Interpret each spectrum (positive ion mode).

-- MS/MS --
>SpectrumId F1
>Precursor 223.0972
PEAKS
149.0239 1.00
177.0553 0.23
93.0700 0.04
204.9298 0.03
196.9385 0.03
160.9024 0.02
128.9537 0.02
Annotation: Mass differences fit C2H6O to 177.0553. [M+H]+ of C12H14O4, probably Diethyl phthalate, CCOC(=O)c1ccccc1C(=O)OCC. Confidence 0.84. RT 16.5 min. Collision energy 40.
Ranked candidates for C12H14O4 [M+H]+: Diethyl phthalate, CCOC(=O)c1ccccc1C(=O)OCC: 84%; something else: 16%

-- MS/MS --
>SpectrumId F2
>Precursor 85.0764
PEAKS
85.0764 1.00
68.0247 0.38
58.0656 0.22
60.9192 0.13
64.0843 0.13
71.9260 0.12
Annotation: Mass differences fit HCN to 58.0656. Best ion formula, uncertain: C4H9N2+. RT 16.5 min. Collision energy 40.

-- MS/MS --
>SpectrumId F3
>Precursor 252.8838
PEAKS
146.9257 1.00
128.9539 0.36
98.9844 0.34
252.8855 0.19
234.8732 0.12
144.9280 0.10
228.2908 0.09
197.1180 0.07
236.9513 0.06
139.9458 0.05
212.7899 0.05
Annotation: Likely inorganic or metal-containing ion. Confidence 0.80. RT 16.5 min. Collision energy 40.

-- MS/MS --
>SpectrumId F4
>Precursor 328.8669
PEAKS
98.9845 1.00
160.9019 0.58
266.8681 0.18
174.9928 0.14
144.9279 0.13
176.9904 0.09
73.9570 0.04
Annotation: Likely inorganic or metal-containing ion. Confidence 0.65. RT 16.5 min. Collision energy 40.

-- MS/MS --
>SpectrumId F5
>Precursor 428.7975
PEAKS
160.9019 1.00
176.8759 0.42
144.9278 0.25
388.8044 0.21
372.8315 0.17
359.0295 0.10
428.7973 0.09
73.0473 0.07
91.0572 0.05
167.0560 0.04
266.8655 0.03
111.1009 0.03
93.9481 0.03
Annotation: Likely inorganic or metal-containing ion. Confidence 0.80. RT 16.5 min. Collision energy 40.

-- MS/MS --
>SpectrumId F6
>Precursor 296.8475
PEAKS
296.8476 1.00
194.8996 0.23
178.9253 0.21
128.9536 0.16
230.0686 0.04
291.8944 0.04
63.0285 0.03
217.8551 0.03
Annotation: Likely inorganic or metal-containing ion. Confidence 0.80. RT 16.5 min. Collision energy 40.

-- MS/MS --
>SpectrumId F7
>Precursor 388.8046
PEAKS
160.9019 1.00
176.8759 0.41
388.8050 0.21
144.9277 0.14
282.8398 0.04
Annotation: Likely inorganic or metal-containing ion. Confidence 0.80. RT 16.5 min. Collision energy 40.

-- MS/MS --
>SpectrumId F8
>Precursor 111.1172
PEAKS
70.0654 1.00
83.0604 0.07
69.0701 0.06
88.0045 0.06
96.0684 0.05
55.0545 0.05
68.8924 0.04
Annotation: Low-mass fragments fit 69.0701 C5H9+. Formula: undetermined. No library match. The spectrum may be mixed. RT 16.6 min. Collision energy 40.

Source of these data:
Instrument: Thermo Q Exactive HF-X Orbitrap
Preparation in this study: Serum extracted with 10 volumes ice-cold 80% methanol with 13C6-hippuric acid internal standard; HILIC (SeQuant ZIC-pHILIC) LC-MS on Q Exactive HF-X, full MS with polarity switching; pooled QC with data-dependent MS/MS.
Run type: pooled QC
Method: positive ion data-dependent MS/MS
Run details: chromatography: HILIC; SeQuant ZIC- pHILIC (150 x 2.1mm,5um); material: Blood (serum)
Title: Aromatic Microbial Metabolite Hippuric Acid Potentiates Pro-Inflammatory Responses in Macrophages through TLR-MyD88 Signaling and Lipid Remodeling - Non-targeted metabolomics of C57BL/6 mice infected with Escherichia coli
